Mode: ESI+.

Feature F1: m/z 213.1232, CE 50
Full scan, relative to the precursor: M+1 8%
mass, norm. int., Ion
70.065, 100, C4H8N+
116.070, 11, C5H10NO2+
213.123, 5, precursor
Annotation: Tentatively Pro-Pro, O=C(O)C1CCCN1C(=O)C1CCCN1 or a related isomer (C10H16N2O3, [M+H]+). Class: Carboxylic acids and derivatives. Confidence 0.68. tR 7.7 min.
Candidates for C10H16N2O3 [M+H]+, with the chance of each: Pro-Pro, O=C(O)C1CCCN1C(=O)C1CCCN1 68%; other 32%

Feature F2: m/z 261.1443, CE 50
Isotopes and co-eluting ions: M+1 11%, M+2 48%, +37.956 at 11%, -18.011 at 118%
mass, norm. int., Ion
84.044, 34, C4H6NO+
84.081, 3, 
86.096, 100, C5H12N+
102.055, 9, C4H8NO2+
112.050, 3, 
130.050, 5, C5H8NO3+
132.102, 11, C6H14NO2+
148.061, 9, C5H10NO4+
197.129, 6, C10H17N2O2+
Annotation: Likely Leu-Glu, CC(C)CC(N)C(=O)NC(CCC(=O)O)C(=O)O or a close isomer (C11H20N2O5, [M+H]+). Class: Carboxylic acids and derivatives. Confidence 0.87. tR 7.7 min.
Candidates for C11H20N2O5 [M+H]+, with the chance of each: Leu-Glu, CC(C)CC(N)C(=O)NC(CCC(=O)O)C(=O)O 87%; other 13%

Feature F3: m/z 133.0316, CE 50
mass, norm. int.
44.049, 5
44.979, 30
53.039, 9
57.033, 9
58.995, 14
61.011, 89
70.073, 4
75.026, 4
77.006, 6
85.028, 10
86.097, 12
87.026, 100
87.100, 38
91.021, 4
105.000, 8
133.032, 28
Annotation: Neutral losses: CH2O2 to 87.026. Fragments with one fitting formula: 85.028 C4H5O2+, 57.033 C3H5O+, 53.039 C4H5+. No confident formula. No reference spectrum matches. The spectrum may be mixed. tR 7.7 min.

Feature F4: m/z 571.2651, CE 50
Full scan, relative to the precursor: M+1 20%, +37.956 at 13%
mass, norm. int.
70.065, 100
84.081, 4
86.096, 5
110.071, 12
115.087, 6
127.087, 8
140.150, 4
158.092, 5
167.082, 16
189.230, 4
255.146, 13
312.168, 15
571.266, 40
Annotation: Fragments with one fitting formula: 158.092 C6H12N3O2+, 127.087 C6H11N2O+, 115.087 C5H11N2O+, 110.071 C5H8N3+, 70.065 C4H8N+. Candidate ion formulas, none certain: C22H45N4O9P2+ (91% of fragment height). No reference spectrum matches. tR 7.7 min.

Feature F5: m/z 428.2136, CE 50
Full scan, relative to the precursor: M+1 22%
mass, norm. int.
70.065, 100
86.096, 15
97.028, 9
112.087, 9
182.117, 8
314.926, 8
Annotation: Candidate ion formulas, none certain: C18H30N5O7+ (89% of fragment height). The first would be C18H29N5O7 as [M+H]+. Assuming C18H30N5O7+: main product ions: 182.117 C10H16NO2+, 112.087 C5H10N3+, 97.028 C5H5O2+, 86.096 C5H12N+, 70.065 C4H8N+. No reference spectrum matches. tR 7.7 min.

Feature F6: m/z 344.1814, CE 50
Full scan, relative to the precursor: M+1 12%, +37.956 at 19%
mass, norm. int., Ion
70.065, 100, C4H8N+
72.081, 6, C4H10N+
86.097, 3, 
169.133, 11, C9H17N2O+
199.108, 5, C9H15N2O3+
Annotation: Likely Pro-Val-Glu, CC(C)C(NC(=O)C1CCCN1)C(=O)NC(CCC(=O)O)C(=O)O or a close isomer (C15H25N3O6, [M+H]+). Confidence 0.73. tR 7.7 min.
Candidates for C15H25N3O6 [M+H]+, with the chance of each: Pro-Val-Glu, CC(C)C(NC(=O)C1CCCN1)C(=O)NC(CCC(=O)O)C(=O)O 73%; other 27%

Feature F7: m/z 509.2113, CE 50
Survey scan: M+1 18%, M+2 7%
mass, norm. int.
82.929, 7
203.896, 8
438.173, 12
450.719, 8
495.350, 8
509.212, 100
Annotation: Ion formula C20H34KN6O7+; adduct and structure open. This ion alone may not settle the call. tR 7.7 min.

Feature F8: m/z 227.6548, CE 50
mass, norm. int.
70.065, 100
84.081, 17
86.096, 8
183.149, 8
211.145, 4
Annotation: No confident formula. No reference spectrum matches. tR 7.7 min.

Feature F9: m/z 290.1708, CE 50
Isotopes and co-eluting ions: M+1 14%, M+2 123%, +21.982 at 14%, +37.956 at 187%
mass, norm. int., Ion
56.049, 27, C3H6N+
72.081, 84, C4H10N+
74.060, 76, C3H8NO+
101.071, 27, C4H9N2O+
115.092, 19, 
117.023, 19, 
128.107, 31, C7H14NO+
158.015, 19, 
173.129, 100, C8H17N2O2+
188.904, 20, 
Annotation: Tentatively Thr-Val-Ala, CC(NC(=O)C(NC(=O)C(N)C(C)O)C(C)C)C(=O)O or a related isomer (C12H23N3O5, [M+H]+). Confidence 0.59. tR 7.7 min.
Candidates for C12H23N3O5 [M+H]+, with the chance of each: Thr-Val-Ala, CC(NC(=O)C(NC(=O)C(N)C(C)O)C(C)C)C(=O)O 59%; other 41%

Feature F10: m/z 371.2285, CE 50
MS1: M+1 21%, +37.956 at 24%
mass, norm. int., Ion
54.955, 12, 
64.036, 13, 
70.065, 19, C4H8N+
70.093, 12, 
84.080, 100, C5H10N+
86.096, 51, C5H12N+
129.102, 91, C6H13N2O+
130.086, 17, C6H12NO2+
142.095, 12, 
207.881, 11, 
371.229, 15, precursor
Annotation: Tentative composition C17H31N4O5+. Confidence 0.76. tR 7.7 min.

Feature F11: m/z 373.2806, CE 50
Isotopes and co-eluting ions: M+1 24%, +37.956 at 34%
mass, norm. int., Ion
70.065, 15, C4H8N+
84.081, 100, C5H10N+
86.096, 19, C5H12N+
101.107, 3, 
129.102, 48, C6H13N2O+
197.165, 7, C11H21N2O+
Annotation: Tentatively Leu-Lys-Leu, CC(C)CC(N)C(=O)NC(CCCCN)C(=O)NC(CC(C)C)C(=O)O or a related isomer (C18H36N4O4, [M+H]+). Class: Polypeptides. Confidence 0.53. tR 7.7 min.

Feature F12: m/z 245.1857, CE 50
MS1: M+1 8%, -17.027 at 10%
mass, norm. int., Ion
69.070, 7, C5H9+
70.065, 11, C4H8N+
86.096, 100, C5H12N+
Annotation: Tentatively H-Leu-Ile-OH, CCC(C)C(NC(=O)C(N)CC(C)C)C(=O)O or a related isomer (C12H24N2O3, [M+H]+). Class: Carboxylic acids and derivatives. Confidence 0.57. tR 7.7 min.

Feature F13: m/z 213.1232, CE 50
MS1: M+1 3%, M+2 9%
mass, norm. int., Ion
70.065, 100, C4H8N+
116.070, 12, C5H10NO2+
213.123, 6, precursor
Annotation: Tentatively Pro-Pro, O=C(O)C1CCCN1C(=O)C1CCCN1 or a related isomer (C10H16N2O3, [M+H]+). Class: Carboxylic acids and derivatives. Confidence 0.68. tR 7.8 min.
Candidates for C10H16N2O3 [M+H]+, with the chance of each: Pro-Pro, O=C(O)C1CCCN1C(=O)C1CCCN1 68%; other 32%

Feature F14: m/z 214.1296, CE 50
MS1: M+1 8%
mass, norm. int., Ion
70.065, 100, C4H8N+
72.081, 6, C4H10N+
85.040, 7, C3H5N2O+
86.043, 4, 
98.060, 6, C5H8NO+
99.063, 8, 
116.071, 4, C5H10NO2+
127.086, 7, C6H11N2O+
128.090, 13, 
155.081, 10, C7H11N2O2+
156.085, 37, 
Annotation: Likely formula C8H15N5O2 ([M+H]+, ion C8H16N5O2+). Confidence 0.87. tR 7.8 min.
Candidates for C8H15N5O2 [M+H]+, with the chance of each: 2-[3-[(2S)-3,6-dioxopiperazin-2-yl]propyl]guanidine, NC(N)=NCCCC1NC(=O)CNC1=O 17%; other 83%

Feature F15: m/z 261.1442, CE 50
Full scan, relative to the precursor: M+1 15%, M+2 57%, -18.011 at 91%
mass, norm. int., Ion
84.044, 19, C4H6NO+
86.096, 100, C5H12N+
102.055, 6, C4H8NO2+
130.050, 3, 
132.102, 4, 
148.061, 5, C5H10NO4+
197.129, 4, 
Annotation: Likely Leu-Glu, CC(C)CC(N)C(=O)NC(CCC(=O)O)C(=O)O or a close isomer (C11H20N2O5, [M+H]+). Class: Carboxylic acids and derivatives. Confidence 0.88. tR 7.8 min.
Candidates for C11H20N2O5 [M+H]+, with the chance of each: Leu-Glu, CC(C)CC(N)C(=O)NC(CCC(=O)O)C(=O)O 88%; other 12%

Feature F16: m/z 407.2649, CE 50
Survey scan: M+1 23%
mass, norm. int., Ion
84.081, 100, C5H10N+
86.096, 20, C5H12N+
101.107, 4, 
120.081, 22, C8H10N+
129.102, 54, C6H13N2O+
130.085, 4, C6H12NO2+
147.113, 4, C6H15N2O2+
197.165, 4, C11H21N2O+
Annotation: Tentatively phenylalanylleucyllysine, CC(C)CC(NC(=O)C(N)Cc1ccccc1)C(=O)NC(CCCCN)C(=O)O or a related isomer (C21H34N4O4, [M+H]+). Class: Polypeptides. Confidence 0.65. tR 7.8 min.
Candidates for C21H34N4O4 [M+H]+, with the chance of each: phenylalanylleucyllysine, CC(C)CC(NC(=O)C(N)Cc1ccccc1)C(=O)NC(CCCCN)C(=O)O 65%; FIK, CCC(C)C(NC(=O)C(N)Cc1ccccc1)C(=O)NC(CCCCN)C(=O)O 4%; other 31%

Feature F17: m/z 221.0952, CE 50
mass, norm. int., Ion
56.049, 92, C3H6N+
60.044, 61, C2H6NO+
61.011, 49, C2H5S+
61.048, 11, 
74.060, 25, C3H8NO+
82.065, 10, C5H8N+
86.096, 48, C5H12N+
87.100, 19, 
102.055, 14, C4H8NO2+
104.053, 80, C4H10NS+
127.087, 14, C6H11N2O+
130.050, 13, C5H8NO3+
133.032, 66, C5H9O2S+
134.108, 12, 
150.058, 100, C5H12NO2S+
Annotation: Likely Alanyl-methionine, CSCCC(NC(=O)C(C)N)C(=O)O or a close isomer (C8H16N2O3S, [M+H]+). Class: Carboxylic acids and derivatives. Confidence 0.74. tR 7.8 min.
Candidates for C8H16N2O3S [M+H]+, with the chance of each: Alanyl-methionine, CSCCC(NC(=O)C(C)N)C(=O)O 74%; other 26%

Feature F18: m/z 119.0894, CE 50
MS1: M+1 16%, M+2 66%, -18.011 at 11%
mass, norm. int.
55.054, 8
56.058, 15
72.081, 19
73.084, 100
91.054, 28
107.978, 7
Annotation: Neutral losses: CH2O2 to 73.084. No confident formula. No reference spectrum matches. tR 7.8 min.

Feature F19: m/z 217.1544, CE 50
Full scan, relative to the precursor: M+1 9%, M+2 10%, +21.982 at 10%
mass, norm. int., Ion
55.054, 15, C4H7+
70.065, 17, C4H8N+
72.081, 100, C4H10N+
84.081, 14, C5H10N+
84.899, 3, 
Annotation: Likely formula C10H20N2O3 ([M+H]+, ion C10H21N2O3+). Confidence 0.87. tR 7.8 min.
Candidates for C10H20N2O3 [M+H]+, with the chance of each: Valylvaline, CC(C)C(N)C(=O)NC(C(=O)O)C(C)C 13%; other 87%

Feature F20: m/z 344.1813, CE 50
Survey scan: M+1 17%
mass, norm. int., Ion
70.065, 100, C4H8N+
72.081, 8, C4H10N+
86.097, 5, C5H12N+
169.133, 7, C9H17N2O+
199.108, 6, C9H15N2O3+
Annotation: Likely Pro-Val-Glu, CC(C)C(NC(=O)C1CCCN1)C(=O)NC(CCC(=O)O)C(=O)O or a close isomer (C15H25N3O6, [M+H]+). Confidence 0.72. tR 7.8 min.
Candidates for C15H25N3O6 [M+H]+, with the chance of each: Pro-Val-Glu, CC(C)C(NC(=O)C1CCCN1)C(=O)NC(CCC(=O)O)C(=O)O 72%; other 28%

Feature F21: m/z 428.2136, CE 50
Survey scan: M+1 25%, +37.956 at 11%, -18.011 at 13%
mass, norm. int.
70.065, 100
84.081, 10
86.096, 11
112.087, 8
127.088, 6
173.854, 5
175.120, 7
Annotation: Fragments with one fitting formula: 112.087 C5H10N3+, 86.096 C5H12N+, 84.081 C5H10N+, 70.065 C4H8N+. Candidate ion formulas, none certain: C18H30N5O7+ (83% of fragment height). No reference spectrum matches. tR 7.8 min.

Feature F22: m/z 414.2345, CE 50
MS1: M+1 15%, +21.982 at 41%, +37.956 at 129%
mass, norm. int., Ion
70.065, 100, C4H8N+
72.081, 31, C4H10N+
127.086, 31, C6H11N2O+
143.118, 14, C7H15N2O+
155.082, 19, C7H11N2O2+
187.108, 27, C8H15N2O3+
244.129, 14, C10H18N3O4+
402.477, 3, 
Annotation: Tentatively CC(N)C(=O)NC(C(=O)NCC(=O)N1CCCC1C(=O)NC(C)C(=O)O)C(C)C or a related isomer (C18H31N5O6, [M+H]+). Class: Polypeptides. Confidence 0.51. tR 7.8 min.
Candidates for C18H31N5O6 [M+H]+, with the chance of each: CC(N)C(=O)NC(C(=O)NCC(=O)N1CCCC1C(=O)NC(C)C(=O)O)C(C)C 39%; CC(NC(=O)C1CCCN1C(=O)CNC(=O)C(C)NC(=O)C(N)C(C)C)C(=O)O (in silico) 3%; other 58%

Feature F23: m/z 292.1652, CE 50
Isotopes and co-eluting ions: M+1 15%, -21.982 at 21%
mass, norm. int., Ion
84.081, 87, C5H10N+
85.039, 60, C3H5N2O+
107.049, 99, C7H7O+
136.076, 62, C8H10NO+
146.060, 35, C9H8NO+
275.140, 100, 
Annotation: Likely formula C15H21N3O3 ([M+H]+, ion C15H22N3O3+). Class: Carboxylic acids and derivatives. Confidence 0.88. tR 7.8 min.

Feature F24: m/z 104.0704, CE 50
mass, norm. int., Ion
43.018, 4, 
45.034, 4, 
56.049, 56, C3H6N+
58.065, 47, C3H8N+
61.011, 100, 
63.896, 3, 
69.033, 5, C4H5O+
71.938, 3, 
86.060, 4, 
87.044, 11, C4H7O2+
104.072, 3, precursor
Annotation: Likely formula C4H9NO2 ([M+H]+, ion C4H10NO2+). Confidence 0.85. tR 7.8 min.
Candidates for C4H9NO2 [M+H]+, with the chance of each: (3-aminooxetan-3-yl)methanol, NC1(CO)COC1 11%; other 89%

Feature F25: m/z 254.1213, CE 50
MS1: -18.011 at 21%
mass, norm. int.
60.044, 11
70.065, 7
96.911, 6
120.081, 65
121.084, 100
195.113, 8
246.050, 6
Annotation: Ion formula C12H17N2O4+; adduct and structure open. What was isolated is the M+1 isotope of that ion. tR 7.8 min.

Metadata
Mass spectrometer: Thermo Orbitrap Exploris 240
Run type: pooled QC
This injection: material: Bacterial cells
Project: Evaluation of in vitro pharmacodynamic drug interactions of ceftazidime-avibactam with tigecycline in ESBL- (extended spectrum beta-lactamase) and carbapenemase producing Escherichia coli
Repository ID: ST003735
